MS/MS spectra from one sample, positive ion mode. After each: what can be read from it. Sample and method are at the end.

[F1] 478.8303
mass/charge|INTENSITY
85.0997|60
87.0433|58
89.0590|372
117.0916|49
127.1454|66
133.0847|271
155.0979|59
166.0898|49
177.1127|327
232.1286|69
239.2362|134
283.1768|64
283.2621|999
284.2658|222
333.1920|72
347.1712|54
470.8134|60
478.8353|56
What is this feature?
Fragments with one fitting formula: 89.0590 C4H9O2+, 87.0433 C4H7O2+. Observed at 448 s.

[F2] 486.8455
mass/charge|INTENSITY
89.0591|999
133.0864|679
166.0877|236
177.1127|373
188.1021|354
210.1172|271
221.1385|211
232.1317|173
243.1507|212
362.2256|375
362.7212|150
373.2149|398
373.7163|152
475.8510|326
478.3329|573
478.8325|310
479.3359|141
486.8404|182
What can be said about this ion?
Fragments with one fitting formula: 133.0864 C6H13O3+, 89.0591 C4H9O2+. Observed at 449 s.

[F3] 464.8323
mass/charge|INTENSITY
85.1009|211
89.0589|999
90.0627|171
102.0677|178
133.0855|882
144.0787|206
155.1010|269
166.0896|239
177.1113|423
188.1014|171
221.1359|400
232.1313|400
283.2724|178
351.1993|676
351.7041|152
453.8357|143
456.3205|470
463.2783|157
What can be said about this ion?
Fragments with one fitting formula: 89.0589 C4H9O2+, 85.1009 C6H13+. Observed at 449 s.

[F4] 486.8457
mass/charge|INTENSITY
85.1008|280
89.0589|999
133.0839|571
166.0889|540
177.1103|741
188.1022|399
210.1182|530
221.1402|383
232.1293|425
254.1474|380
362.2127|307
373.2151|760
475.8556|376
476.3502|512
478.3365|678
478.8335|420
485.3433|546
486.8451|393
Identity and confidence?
Fragments with one fitting formula: 89.0589 C4H9O2+, 85.1008 C6H13+. Observed at 450 s.

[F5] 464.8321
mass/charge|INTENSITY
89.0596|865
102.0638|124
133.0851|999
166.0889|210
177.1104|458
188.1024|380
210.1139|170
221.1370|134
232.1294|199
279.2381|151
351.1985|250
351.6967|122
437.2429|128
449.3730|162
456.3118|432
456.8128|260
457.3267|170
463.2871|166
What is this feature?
Fragments with one fitting formula: 89.0596 C4H9O2+. Observed at 450 s.

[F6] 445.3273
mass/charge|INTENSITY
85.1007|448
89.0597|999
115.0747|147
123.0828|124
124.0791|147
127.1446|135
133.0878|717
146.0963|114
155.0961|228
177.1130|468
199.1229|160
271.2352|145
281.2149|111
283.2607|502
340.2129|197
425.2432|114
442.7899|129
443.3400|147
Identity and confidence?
Fragments with one fitting formula: 146.0963 C10H12N+, 89.0597 C4H9O2+, 85.1007 C6H13+. Observed at 450 s.

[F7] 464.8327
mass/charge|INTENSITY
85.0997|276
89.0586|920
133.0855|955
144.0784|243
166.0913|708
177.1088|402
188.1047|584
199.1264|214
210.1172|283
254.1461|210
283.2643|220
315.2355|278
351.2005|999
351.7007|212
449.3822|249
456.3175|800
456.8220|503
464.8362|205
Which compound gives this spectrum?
Fragments with one fitting formula: 89.0586 C4H9O2+. Observed at 451 s.

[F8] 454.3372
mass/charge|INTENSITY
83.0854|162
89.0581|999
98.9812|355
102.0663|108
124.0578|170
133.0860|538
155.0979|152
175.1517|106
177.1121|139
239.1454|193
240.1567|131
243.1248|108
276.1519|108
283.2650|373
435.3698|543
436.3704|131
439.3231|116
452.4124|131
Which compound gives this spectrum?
Fragments with one fitting formula: 133.0860 C6H13O3+, 83.0854 C6H11+. Observed at 451 s.

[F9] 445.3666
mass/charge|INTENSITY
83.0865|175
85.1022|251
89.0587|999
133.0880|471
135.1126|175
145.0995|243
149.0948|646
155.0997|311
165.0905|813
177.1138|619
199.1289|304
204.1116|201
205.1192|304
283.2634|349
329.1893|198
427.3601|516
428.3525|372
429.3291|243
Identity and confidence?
Ion formula C29H49O3+; adduct and structure open. Observed at 452 s.

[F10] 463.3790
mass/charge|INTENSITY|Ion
83.0848|35|
89.0592|52|
109.1055|30|
117.0894|61|
163.1089|30|
165.0898|439|C10H13O2+
166.0940|64|
177.0888|65|
203.1076|35|
205.1241|72|
254.1469|35|
345.2707|32|
351.1998|51|
427.3568|999|C29H47O2+ (2 H2O lost)
428.3585|280|
429.3648|36|
445.3645|73|C29H49O3+ (H2O lost)
461.3712|30|
Annotation?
Best ion formula, uncertain: C29H51O4+. A better scan would help confirm this. Confidence 0.81. Observed at 453 s.

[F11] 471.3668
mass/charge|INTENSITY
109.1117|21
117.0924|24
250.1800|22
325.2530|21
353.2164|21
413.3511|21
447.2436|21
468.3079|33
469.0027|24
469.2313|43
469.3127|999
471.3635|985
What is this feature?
Best ion formula, uncertain: C27H51O6+. A better scan would help confirm this. Observed at 454 s.

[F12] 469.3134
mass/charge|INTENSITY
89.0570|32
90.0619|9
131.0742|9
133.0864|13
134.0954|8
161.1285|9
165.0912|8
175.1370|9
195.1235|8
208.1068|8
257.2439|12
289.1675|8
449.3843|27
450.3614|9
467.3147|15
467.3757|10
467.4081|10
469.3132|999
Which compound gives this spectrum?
Best ion formula, uncertain: C26H45O7+. A better scan would help confirm this. Observed at 455 s.

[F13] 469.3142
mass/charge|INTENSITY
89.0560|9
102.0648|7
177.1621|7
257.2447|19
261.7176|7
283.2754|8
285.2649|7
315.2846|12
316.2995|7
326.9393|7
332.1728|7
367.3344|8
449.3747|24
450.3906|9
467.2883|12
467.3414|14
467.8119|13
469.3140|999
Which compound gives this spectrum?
Best ion formula, uncertain: C26H45O7+. A better scan would help confirm this. Observed at 456 s.

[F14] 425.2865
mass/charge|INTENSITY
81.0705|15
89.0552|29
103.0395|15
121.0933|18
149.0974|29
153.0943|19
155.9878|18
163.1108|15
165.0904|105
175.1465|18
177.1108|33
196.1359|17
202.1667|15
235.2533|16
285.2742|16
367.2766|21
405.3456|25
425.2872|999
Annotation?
Tentatively Span 40, CCCCCCCCCCCCCCCC(=O)OCC(O)C1OCC(O)C1O or a related isomer (C22H42O6, [M+Na]+). Observed at 456 s.

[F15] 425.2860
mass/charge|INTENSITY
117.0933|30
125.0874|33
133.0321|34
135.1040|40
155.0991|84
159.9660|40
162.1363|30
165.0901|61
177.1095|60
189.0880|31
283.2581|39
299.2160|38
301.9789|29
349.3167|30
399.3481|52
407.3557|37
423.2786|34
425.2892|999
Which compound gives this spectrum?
Best ion formula, uncertain: C22H42NaO6+. A better scan would help confirm this. Observed at 457 s.

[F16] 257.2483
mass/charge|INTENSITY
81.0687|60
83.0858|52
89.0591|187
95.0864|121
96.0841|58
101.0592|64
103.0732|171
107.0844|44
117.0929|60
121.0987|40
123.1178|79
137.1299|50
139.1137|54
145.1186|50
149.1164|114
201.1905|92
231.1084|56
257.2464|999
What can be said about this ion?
C16H33O2+; most likely C16H32O2 as [M+H]+. No structure assigned. Observed at 459 s.

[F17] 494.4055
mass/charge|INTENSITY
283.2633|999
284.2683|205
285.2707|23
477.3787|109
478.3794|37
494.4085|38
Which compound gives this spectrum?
Ion formula C26H56NO7+; adduct and structure open. Much of the strong signal is not assigned to this ion. Observed at 460 s.

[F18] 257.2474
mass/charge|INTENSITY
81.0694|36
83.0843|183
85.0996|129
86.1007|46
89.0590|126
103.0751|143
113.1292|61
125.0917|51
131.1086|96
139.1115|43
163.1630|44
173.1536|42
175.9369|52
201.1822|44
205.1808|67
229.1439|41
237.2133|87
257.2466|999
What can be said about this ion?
Ion formula C16H33O2+; adduct and structure open. Observed at 460 s.

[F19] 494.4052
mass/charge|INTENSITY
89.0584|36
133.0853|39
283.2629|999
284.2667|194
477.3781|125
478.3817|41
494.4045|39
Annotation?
Ion formula C26H56NO7+; adduct and structure open. Much of the strong signal is not assigned to this ion. Observed at 462 s.

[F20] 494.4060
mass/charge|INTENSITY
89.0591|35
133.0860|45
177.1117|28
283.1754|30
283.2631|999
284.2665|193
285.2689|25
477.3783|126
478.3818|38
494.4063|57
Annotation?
Ion formula C26H56NO7+; adduct and structure open. Much of the strong signal is not assigned to this ion. Observed at 462 s.

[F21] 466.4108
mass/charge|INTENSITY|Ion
85.0992|31|
89.0589|227|
99.1164|25|
133.0852|178|
165.0904|24|
177.1109|89|
195.1231|22|
211.2405|32|
239.1489|272|C10H23O6+
240.1493|22|
299.2954|59|
361.3325|22|
405.3572|22|
449.3823|999|C25H53O6+ (NH3 lost)
450.3853|271|
451.3877|49|
466.4086|102|precursor
Annotation?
Tentatively CCCCCCCCCCCCCCCOCCOCCOCCOCCOCCO or a related isomer (C25H52O6, [M+NH4]+). Likely class: Organooxygen compounds. Confidence 0.57. Observed at 463 s.
Chance of each structure for C25H52O6 [M+NH4]+: CCCCCCCCCCCCCCCOCCOCCOCCOCCOCCO 0.57 | none of these 0.43

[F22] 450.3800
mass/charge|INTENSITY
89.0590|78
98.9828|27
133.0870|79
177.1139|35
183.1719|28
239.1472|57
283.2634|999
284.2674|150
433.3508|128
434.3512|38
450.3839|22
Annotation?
Ion formula C24H52NO6+; adduct and structure open. Much of the strong signal is not assigned to this ion. Observed at 464 s.

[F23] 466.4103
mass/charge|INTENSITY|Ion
85.0986|63|
89.0587|250|
133.0854|191|
177.1107|65|
178.1167|20|
195.1241|23|
239.1498|226|C10H23O6+
240.1530|43|
299.2932|62|
343.3186|20|
405.3489|33|
449.3828|999|C25H53O6+ (NH3 lost)
450.3867|275|
451.3850|51|
466.4114|78|precursor
What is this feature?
Tentatively CCCCCCCCCCCCCCCOCCOCCOCCOCCOCCO or a related isomer (C25H52O6, [M+NH4]+). Likely class: Organooxygen compounds. Confidence 0.58. Observed at 464 s.
Chance of each structure for C25H52O6 [M+NH4]+: CCCCCCCCCCCCCCCOCCOCCOCCOCCOCCO 0.58 | none of these 0.42

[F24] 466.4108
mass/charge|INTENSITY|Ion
89.0585|201|
113.1346|24|
133.0854|177|
134.0898|34|
177.1125|76|
195.1226|27|
239.1467|258|
299.2917|34|
300.2957|20|
343.3167|21|
361.3309|25|
449.2903|28|
449.3847|999|C25H53O6+ (NH3 lost)
450.3287|21|
450.3855|227|
451.3907|37|
466.4099|96|precursor
Annotation?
Tentatively CCCCCCCCCCCCCCCOCCOCCOCCOCCOCCO or a related isomer (C25H52O6, [M+NH4]+). Likely class: Organooxygen compounds. Confidence 0.57. Observed at 465 s.
Chance of each structure for C25H52O6 [M+NH4]+: CCCCCCCCCCCCCCCOCCOCCOCCOCCOCCO 0.57 | none of these 0.43

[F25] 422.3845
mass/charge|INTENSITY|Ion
85.1007|39|
89.0590|221|
107.0691|20|
133.0848|124|
177.1097|61|
195.1245|277|
405.3578|999|C23H49O5+ (NH3 lost)
406.3627|141|
407.3672|42|
What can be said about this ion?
Tentatively 2-[2-[2-(2-pentadecoxyethoxy)ethoxy]ethoxy]ethanol, CCCCCCCCCCCCCCCOCCOCCOCCOCCO or a related isomer (C23H48O5, [M+NH4]+). Likely class: Organooxygen compounds. Confidence 0.65. Observed at 465 s.
Chance of each structure for C23H48O5 [M+NH4]+: 2-[2-[2-(2-pentadecoxyethoxy)ethoxy]ethoxy]ethanol, CCCCCCCCCCCCCCCOCCOCCOCCOCCO 0.65 | none of these 0.35

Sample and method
Organism or sample type: Homo sapiens
Acquired on: maXis
Study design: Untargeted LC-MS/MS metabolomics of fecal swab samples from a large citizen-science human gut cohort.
Material: feces
Extract: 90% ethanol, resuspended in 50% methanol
Data set: AmericanGut3K dataset
